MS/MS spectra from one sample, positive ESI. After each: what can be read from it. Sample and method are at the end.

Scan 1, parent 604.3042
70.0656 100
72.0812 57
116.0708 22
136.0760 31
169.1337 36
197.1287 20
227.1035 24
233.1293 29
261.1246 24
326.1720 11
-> Low-mass fragments fit 169.1337 C9H17N2O+, 136.0760 C8H10NO+, 116.0708 C5H10NO2+, 72.0812 C4H10N+, 70.0656 C4H8N+. Formula: undetermined. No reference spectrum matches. RT 4.5 min.

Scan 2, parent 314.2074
70.0656 31 C4H8N+
86.0967 37 C5H12N+
98.0965 16 C6H12N+
112.1123 22 C7H14N+
116.0707 15 C5H10NO2+
146.0271 17
155.1181 51 C8H15N2O+
169.1336 28 C9H17N2O+
197.1288 36 C10H17N2O2+
201.1236 100 C9H17N2O3+
-> C15H28N3O4+; most likely C15H27N3O4 as [M+H]+. No structure assigned. Likely class: Carboxylic acids and derivatives. Estimated probability 0.76. RT 4.6 min.

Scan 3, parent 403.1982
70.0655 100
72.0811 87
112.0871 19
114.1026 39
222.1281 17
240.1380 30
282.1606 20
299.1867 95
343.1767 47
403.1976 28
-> Precursor loses C2H4O2 to 343.1767. Low-mass fragments fit 114.1026 C5H12N3+, 112.0871 C5H10N3+, 72.0811 C4H10N+, 70.0655 C4H8N+. Formula candidates: C20H27N4O5+ (97% of fragment height). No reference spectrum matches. RT 4.7 min.

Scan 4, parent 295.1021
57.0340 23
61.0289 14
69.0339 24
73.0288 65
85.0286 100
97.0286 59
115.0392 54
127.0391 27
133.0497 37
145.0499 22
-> Precursor loses C6H10O5 to 133.0497, C6H12O6 to 115.0392. Low-mass fragments fit 145.0499 C6H9O4+, 127.0391 C6H7O3+, 115.0392 C5H7O3+, 97.0286 C5H5O2+, 85.0286 C4H5O2+, 73.0288 C3H5O2+, 69.0339 C4H5O+, 61.0289 C2H5O2+, 57.0340 C3H5O+. Formula: undetermined. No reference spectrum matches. RT 4.9 min.

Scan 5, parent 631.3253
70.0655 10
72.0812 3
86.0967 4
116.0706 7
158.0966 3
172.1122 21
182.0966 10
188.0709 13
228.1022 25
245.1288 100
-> Low-mass fragments fit 172.1122 C12H14N+, 116.0706 C5H10NO2+, 70.0655 C4H8N+. Formula: undetermined. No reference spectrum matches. RT 5.0 min.

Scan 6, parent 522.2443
70.0655 100 C4H8N+
72.0812 25 C4H10N+
86.0967 26 C5H12N+
116.0706 25 C5H10NO2+
120.0806 25 C8H10N+
213.1235 52 C10H17N2O3+
228.1019 21 C14H14NO2+
264.1227 34 C14H18NO4+
295.1443 31 C18H19N2O2+
343.1653 28 C19H23N2O4+
-> C25H36N3O9+; most likely C25H35N3O9 as [M+H]+. No structure assigned. Likely class: Carboxylic acids and derivatives. A better scan would help confirm this. Estimated probability 0.86. RT 4.9 min.
Ranked candidates for C25H35N3O9 [M+H]+: 0.12 O=C(CNC(Cc1ccccc1)C(=O)N1CCCC1C(=O)N1CCCC1C(=O)O)C(O)C(O)C(O)CO (in silico); 0.03 O=C(O)C1CCCN1C(=O)C1CCCN1C(=O)C(Cc1ccccc1)NCC1(O)OC(CO)C(O)C1O (in silico); 0.85 none of these

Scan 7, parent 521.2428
70.0655 33 C4H8N+
86.0602 18 C4H8NO+
86.0965 18 C5H12N+
118.0323 19
120.0808 21 C8H10N+
147.0589 100
259.1122 13 C19H15O+
261.1240 82 C14H17N2O3+
277.1217 23 C19H17O2+
391.1104 35
-> Ion formula probably C28H33N4O6+. Estimated probability 0.66. RT 5.2 min.

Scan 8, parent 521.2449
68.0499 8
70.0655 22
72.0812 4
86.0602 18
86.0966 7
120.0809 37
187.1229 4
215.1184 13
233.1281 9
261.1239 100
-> The ion at 261.1239 would be the monomer if this is a proton-bound dimer. Low-mass fragments fit 120.0809 C8H10N+, 86.0966 C5H12N+, 86.0602 C4H8NO+, 70.0655 C4H8N+, 68.0499 C4H6N+. Formula candidates: C33H33N2O4+ (93% of fragment height). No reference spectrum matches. RT 4.9 min.

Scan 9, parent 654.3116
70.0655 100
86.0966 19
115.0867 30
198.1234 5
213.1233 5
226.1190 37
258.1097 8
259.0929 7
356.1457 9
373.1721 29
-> Low-mass fragments fit 115.0867 C5H11N2O+, 86.0966 C5H12N+, 70.0655 C4H8N+. Formula: undetermined. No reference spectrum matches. RT 5.1 min.

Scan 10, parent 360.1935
70.0655 100 C4H8N+
72.0811 4
84.0810 3
86.0966 10 C5H12N+
116.0708 24 C5H10NO2+
120.0808 12 C8H10N+
217.1340 61 C13H17N2O+
245.1286 31 C14H17N2O2+
263.1392 6 C14H19N2O3+
360.1910 5 C19H26N3O4+ precursor
-> [M+H]+ of C19H25N3O4; probably Pro-Phe-Pro, O=C(NC(Cc1ccccc1)C(=O)N1CCCC1C(=O)O)C1CCCN1 or a near isomer. Likely class: Polypeptides. Estimated probability 0.75. RT 5.3 min.
Ranked candidates for C19H25N3O4 [M+H]+: 0.75 Pro-Phe-Pro, O=C(NC(Cc1ccccc1)C(=O)N1CCCC1C(=O)O)C1CCCN1; 0.05 Phe-Pro-Pro, NC(Cc1ccccc1)C(=O)N1CCCC1C(=O)N1CCCC1C(=O)O; 0.20 none of these

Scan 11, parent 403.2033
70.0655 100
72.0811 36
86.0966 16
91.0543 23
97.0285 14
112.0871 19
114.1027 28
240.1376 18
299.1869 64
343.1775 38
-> Low-mass fragments fit 114.1027 C5H12N3+, 112.0871 C5H10N3+, 97.0285 C5H5O2+, 91.0543 C7H7+, 86.0966 C5H12N+, 72.0811 C4H10N+, 70.0655 C4H8N+. Formula: undetermined. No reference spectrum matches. RT 4.8 min.

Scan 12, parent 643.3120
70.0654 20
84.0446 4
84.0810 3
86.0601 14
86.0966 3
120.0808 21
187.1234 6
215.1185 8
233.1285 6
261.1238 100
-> Low-mass fragments fit 120.0808 C8H10N+, 86.0601 C4H8NO+, 70.0654 C4H8N+. Formula: undetermined. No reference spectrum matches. RT 4.9 min.

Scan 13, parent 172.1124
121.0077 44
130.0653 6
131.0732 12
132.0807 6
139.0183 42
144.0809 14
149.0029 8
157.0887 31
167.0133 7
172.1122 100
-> Ion formula probably C12H14N+. RT 5.1 min.

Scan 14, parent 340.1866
69.0703 2
70.0655 100 C4H8N+
84.0446 16 C4H6NO+
86.0966 89 C5H12N+
116.0707 3
132.1020 73 C6H14NO2+
181.0974 76 C9H13N2O2+
209.0923 55 C10H13N2O3+
229.1550 6 C11H21N2O3+
322.1762 2
-> [M+H]+ of C16H25N3O5; a weak lead is CCC(C)C(NC(=O)C1CCC(=O)N1)C(=O)N1CCCC1C(=O)O or something close to it. Estimated probability 0.51. RT 5.2 min.
Ranked candidates for C16H25N3O5 [M+H]+: 0.06 CCC(C)C(NC(=O)C1CCC(=O)N1)C(=O)N1CCCC1C(=O)O; 0.03 CC(C)CC(NC(=O)C1CCCN1C(=O)C1CCC(=O)N1)C(=O)O (in silico); 0.03 CCC(C)C(NC(=O)C1CCCN1C(=O)C1CCC(=O)N1)C(=O)O (in silico); 0.88 none of these

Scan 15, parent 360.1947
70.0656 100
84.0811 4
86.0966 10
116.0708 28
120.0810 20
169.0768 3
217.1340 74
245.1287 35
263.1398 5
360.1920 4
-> Low-mass fragments fit 120.0810 C8H10N+, 116.0708 C5H10NO2+, 86.0966 C5H12N+, 70.0656 C4H8N+. Formula: undetermined. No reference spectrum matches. RT 5.1 min.

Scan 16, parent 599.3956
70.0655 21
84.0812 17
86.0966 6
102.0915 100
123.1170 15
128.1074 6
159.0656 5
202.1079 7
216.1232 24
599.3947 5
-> Low-mass fragments fit 128.1074 C7H14NO+, 123.1170 C9H15+, 102.0915 C5H12NO+, 86.0966 C5H12N+, 84.0812 C5H10N+, 70.0655 C4H8N+. Formula: undetermined. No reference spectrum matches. RT 4.5 min.

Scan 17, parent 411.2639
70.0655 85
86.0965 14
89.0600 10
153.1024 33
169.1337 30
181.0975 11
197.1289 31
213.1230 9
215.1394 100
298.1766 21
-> Formula candidates: C25H35N2O3+ (91% of fragment height). Top candidate: [M+H]+ of C25H34N2O3. Assuming C25H35N2O3+: peaks explained: 215.1394 C10H19N2O3+, 213.1230 C10H17N2O3+, 197.1289 C10H17N2O2+, 181.0975 C9H13N2O2+, 169.1337 C9H17N2O+, 153.1024 C8H13N2O+, 86.0965 C5H12N+, 70.0655 C4H8N+. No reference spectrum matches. RT 4.8 min.

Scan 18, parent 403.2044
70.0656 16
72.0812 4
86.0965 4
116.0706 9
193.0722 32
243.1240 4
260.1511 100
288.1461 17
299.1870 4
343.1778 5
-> Low-mass fragments fit 116.0706 C5H10NO2+, 70.0656 C4H8N+. Formula: undetermined. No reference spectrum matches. RT 5.0 min.

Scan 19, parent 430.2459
70.0656 6 C4H8N+
81.0701 10 C6H9+
84.0809 7 C5H10N+ tetrahydropyridinium (piperidine type)
99.0441 4 C5H7O2+
102.0915 9 C5H12NO+
115.0391 12 C5H7O3+
123.1169 28 C9H15+
159.0654 26 C7H11O4+
216.1233 100 C10H18NO4+
430.2440 18 C21H36NO8+ precursor
-> Likely COC(=O)CCC(=O)OCCN1C(C)(C)CC(OC(=O)CCC(=O)OC)CC1(C)C (C21H35NO8, [M+H]+). Likely class: Carboxylic acids and derivatives. Estimated probability 0.77. RT 5.4 min.
Ranked candidates for C21H35NO8 [M+H]+: 0.77 COC(=O)CCC(=O)OCCN1C(C)(C)CC(OC(=O)CCC(=O)OC)CC1(C)C; 0.23 none of these

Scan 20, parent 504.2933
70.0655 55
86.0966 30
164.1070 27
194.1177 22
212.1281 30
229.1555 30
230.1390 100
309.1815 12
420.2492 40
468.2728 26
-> Precursor loses 2 H2O to 468.2728. Low-mass fragments fit 164.1070 C10H14NO+, 86.0966 C5H12N+, 70.0655 C4H8N+. Formula candidates: C26H43NNaO7+ (93% of fragment height). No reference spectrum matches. RT 4.6 min.

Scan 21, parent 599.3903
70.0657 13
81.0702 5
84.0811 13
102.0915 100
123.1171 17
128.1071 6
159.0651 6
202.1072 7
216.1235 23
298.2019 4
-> Low-mass fragments fit 128.1071 C7H14NO+, 123.1171 C9H15+, 102.0915 C5H12NO+, 84.0811 C5H10N+, 81.0702 C6H9+, 70.0657 C4H8N+. Formula candidates: C31H55N2O9+ (100% of fragment height). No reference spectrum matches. RT 4.4 min.

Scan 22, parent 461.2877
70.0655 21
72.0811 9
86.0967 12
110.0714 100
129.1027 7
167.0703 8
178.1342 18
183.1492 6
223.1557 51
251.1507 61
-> Low-mass fragments fit 129.1027 C6H13N2O+, 110.0714 C5H8N3+, 86.0967 C5H12N+, 72.0811 C4H10N+, 70.0655 C4H8N+. Formula candidates: C23H37N6O4+ (95% of fragment height). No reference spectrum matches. RT 4.9 min.

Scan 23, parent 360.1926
70.0655 100 C4H8N+
84.0809 3
86.0965 7 C5H12N+
116.0708 24 C5H10NO2+
120.0810 16 C8H10N+
213.1233 3
217.1340 73 C13H17N2O+
245.1289 32 C14H17N2O2+
263.1393 8 C14H19N2O3+
360.1946 4 C19H26N3O4+ precursor
-> [M+H]+ of C19H25N3O4; probably Pro-Phe-Pro, O=C(NC(Cc1ccccc1)C(=O)N1CCCC1C(=O)O)C1CCCN1 or a near isomer. Likely class: Polypeptides. Estimated probability 0.75. RT 4.9 min.
Ranked candidates for C19H25N3O4 [M+H]+: 0.75 Pro-Phe-Pro, O=C(NC(Cc1ccccc1)C(=O)N1CCCC1C(=O)O)C1CCCN1; 0.05 Phe-Pro-Pro, NC(Cc1ccccc1)C(=O)N1CCCC1C(=O)N1CCCC1C(=O)O; 0.20 none of these

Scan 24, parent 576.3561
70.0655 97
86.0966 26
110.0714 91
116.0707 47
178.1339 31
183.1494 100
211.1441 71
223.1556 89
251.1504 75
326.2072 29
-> Low-mass fragments fit 116.0707 C5H10NO2+, 110.0714 C5H8N3+, 86.0966 C5H12N+, 70.0655 C4H8N+. Formula: undetermined. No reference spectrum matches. RT 4.7 min.

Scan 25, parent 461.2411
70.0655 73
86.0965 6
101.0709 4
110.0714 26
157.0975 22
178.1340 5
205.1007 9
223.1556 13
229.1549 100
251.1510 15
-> Low-mass fragments fit 157.0975 C7H13N2O2+, 110.0714 C5H8N3+, 86.0965 C5H12N+, 70.0655 C4H8N+. Formula: undetermined. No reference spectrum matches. RT 4.7 min.

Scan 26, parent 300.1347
70.0655 40 C4H8N+
139.0866 24 C7H11N2O+
155.0814 25 C7H11N2O2+
157.0762 36 C10H9N2+
167.0818 18 C8H11N2O2+
175.0867 39 C10H11N2O+
254.1290 26 C15H16N3O+
280.0967 13
282.1240 100 C16H16N3O2+
300.1348 55 C16H18N3O3+ precursor
-> [M+H]+ of C16H17N3O3; a weak lead is O=C1C2CC3(O)c4ccccc4NC3N2C(=O)C2CCCN12 or something close to it. Likely class: Indoles and derivatives. Estimated probability 0.52. RT 5.2 min.
Ranked candidates for C16H17N3O3 [M+H]+: 0.52 O=C1C2CC3(O)c4ccccc4NC3N2C(=O)C2CCCN12; 0.48 none of these

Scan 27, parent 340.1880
70.0655 100 C4H8N+
84.0446 17 C4H6NO+
86.0966 84 C5H12N+
116.0705 6 C5H10NO2+
120.0810 2
132.1020 76 C6H14NO2+
148.0472 3
181.0973 65 C9H13N2O2+
209.0924 56 C10H13N2O3+
229.1549 7 C11H21N2O3+
-> [M+H]+ of C16H25N3O5; a weak lead is CCC(C)C(NC(=O)C1CCC(=O)N1)C(=O)N1CCCC1C(=O)O or something close to it. Estimated probability 0.51. RT 5.4 min.
Ranked candidates for C16H25N3O5 [M+H]+: 0.06 CCC(C)C(NC(=O)C1CCC(=O)N1)C(=O)N1CCCC1C(=O)O; 0.03 CC(C)CC(NC(=O)C1CCCN1C(=O)C1CCC(=O)N1)C(=O)O (in silico); 0.03 CCC(C)C(NC(=O)C1CCCN1C(=O)C1CCC(=O)N1)C(=O)O (in silico); 0.88 none of these

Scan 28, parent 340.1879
70.0655 100 C4H8N+
84.0446 17 C4H6NO+
86.0966 91 C5H12N+
132.1020 74 C6H14NO2+
181.0973 75 C9H13N2O2+
209.0923 57 C10H13N2O3+
229.1549 6 C11H21N2O3+
-> [M+H]+ of C16H25N3O5; a weak lead is CCC(C)C(NC(=O)C1CCC(=O)N1)C(=O)N1CCCC1C(=O)O or something close to it. Estimated probability 0.51. RT 5.1 min.
Ranked candidates for C16H25N3O5 [M+H]+: 0.06 CCC(C)C(NC(=O)C1CCC(=O)N1)C(=O)N1CCCC1C(=O)O; 0.03 CC(C)CC(NC(=O)C1CCCN1C(=O)C1CCC(=O)N1)C(=O)O (in silico); 0.03 CCC(C)C(NC(=O)C1CCCN1C(=O)C1CCC(=O)N1)C(=O)O (in silico); 0.88 none of these

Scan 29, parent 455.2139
70.0655 86 C4H8N+
72.0812 31 C4H10N+
84.0446 46 C4H6NO+
102.0551 80 C4H8NO2+
118.0864 26 C5H12NO2+
181.0974 51 C9H13N2O2+
183.1131 84 C9H15N2O2+
209.0923 44 C10H13N2O3+
229.1187 100 C10H17N2O4+
338.1358 19 C15H20N3O6+
-> C20H31N4O8+; most likely C20H30N4O8 as [M+H]+. No structure assigned. Likely class: Polypeptides. Estimated probability 0.87. RT 4.9 min.
Ranked candidates for C20H32N4O9 [M+H-H2O]+: 0.10 CC(C)C(NC(=O)C(CCC(=O)O)NC(=O)C1CCCN1C(=O)C(N)CCC(=O)O)C(=O)O (in silico); 0.90 none of these

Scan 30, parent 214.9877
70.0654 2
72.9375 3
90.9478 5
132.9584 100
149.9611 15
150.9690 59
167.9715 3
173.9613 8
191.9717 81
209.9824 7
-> Reads as inorganic or metal-containing ion. Estimated probability 0.80. RT 5.4 min.

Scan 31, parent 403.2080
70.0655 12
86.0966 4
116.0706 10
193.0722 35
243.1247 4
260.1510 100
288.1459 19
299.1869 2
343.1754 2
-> Low-mass fragments fit 116.0706 C5H10NO2+, 70.0655 C4H8N+. Formula: undetermined. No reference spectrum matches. RT 5.1 min.

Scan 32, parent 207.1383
85.0286 45 C4H5O2+
105.0700 25 C8H9+
119.0857 32 C9H11+
121.1013 18 C9H13+
123.1169 43 C9H15+
145.1013 18 C11H13+
147.1170 61 C11H15+
179.1181 69
189.1277 46 C13H17O+
207.1383 100 C13H19O2+ precursor
-> Ion formula C13H19O2+; adduct and structure open. Estimated probability 1.00. RT 5.0 min.

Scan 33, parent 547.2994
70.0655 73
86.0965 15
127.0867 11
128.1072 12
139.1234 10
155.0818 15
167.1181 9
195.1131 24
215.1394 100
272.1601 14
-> Low-mass fragments fit 167.1181 C9H15N2O+, 155.0818 C7H11N2O2+, 139.1234 C8H15N2+, 128.1072 C7H14NO+, 127.0867 C6H11N2O+, 86.0965 C5H12N+, 70.0655 C4H8N+. Formula: undetermined. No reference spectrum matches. RT 4.7 min.

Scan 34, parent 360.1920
70.0655 100 C4H8N+
84.0810 4 C5H10N+
86.0966 9 C5H12N+
116.0708 23 C5H10NO2+
120.0808 16 C8H10N+
169.0764 5 C11H9N2+
217.1339 64 C13H17N2O+
245.1287 29 C14H17N2O2+
263.1383 6 C14H19N2O3+
360.1939 4 C19H26N3O4+ precursor
-> [M+H]+ of C19H25N3O4; probably Pro-Phe-Pro, O=C(NC(Cc1ccccc1)C(=O)N1CCCC1C(=O)O)C1CCCN1 or a near isomer. Likely class: Polypeptides. Estimated probability 0.75. RT 5.1 min.
Ranked candidates for C19H25N3O4 [M+H]+: 0.75 Pro-Phe-Pro, O=C(NC(Cc1ccccc1)C(=O)N1CCCC1C(=O)O)C1CCCN1; 0.05 Phe-Pro-Pro, NC(Cc1ccccc1)C(=O)N1CCCC1C(=O)N1CCCC1C(=O)O; 0.20 none of these

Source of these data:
Sample origin: Bacteroides thetaiotaomicron
MS platform: Q Exactive
Sample metadata: extract: C18 SPE, methanol-water (1:1); method: C18 reverse phase, positive mode, Q Exactive; strain: VPI-5482; treatment: Fries extract; medium: PSB; time: 72 h
Data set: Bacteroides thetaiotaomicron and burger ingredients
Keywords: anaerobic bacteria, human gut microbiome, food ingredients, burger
